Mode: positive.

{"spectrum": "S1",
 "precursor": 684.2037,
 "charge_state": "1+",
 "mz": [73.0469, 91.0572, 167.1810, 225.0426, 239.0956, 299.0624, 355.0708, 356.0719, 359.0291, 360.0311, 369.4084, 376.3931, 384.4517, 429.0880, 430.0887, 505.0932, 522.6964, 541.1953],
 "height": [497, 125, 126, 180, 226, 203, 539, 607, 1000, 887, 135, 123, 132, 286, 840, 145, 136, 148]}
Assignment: Likely siloxane background ion. (p = 0.95).

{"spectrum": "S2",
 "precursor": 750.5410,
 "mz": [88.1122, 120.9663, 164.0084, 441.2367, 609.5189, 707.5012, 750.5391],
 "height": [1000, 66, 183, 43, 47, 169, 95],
 "ann": ["C5H14N+", "", "C2H8NNaO4P+", "C21H39NaO6P+", "", "C39H73NaO7P+", "C41H78NNaO7P+ (precursor)"]}
Assignment: Likely the lipid PE O-36:3 (C41H78NO7P, [M+Na]+). (p = 0.81).

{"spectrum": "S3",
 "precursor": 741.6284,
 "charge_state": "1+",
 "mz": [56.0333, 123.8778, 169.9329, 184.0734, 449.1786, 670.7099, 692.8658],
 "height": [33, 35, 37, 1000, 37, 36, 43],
 "ann": ["", "", "", "C5H15NO4P+", "", "", ""]}
Assignment: Likely the lipid SM 38:1;O2 (C43H87N2O6P, [M+H-H2O]+). (p = 0.80).

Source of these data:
Source: Homo sapiens
Instrument: Thermo Q Exactive Orbitrap
Sample: strain: 22Rv1; material: prostate cancer cells; extract: butanol-methanol 1:1; genotype: THEM6 knockout 2 (CRISPR); chromatography: Reversed phase; Acquity CSH C18 (100 x 2.1mm, 1.7um); condition: 22rv1_T6_KO2
Data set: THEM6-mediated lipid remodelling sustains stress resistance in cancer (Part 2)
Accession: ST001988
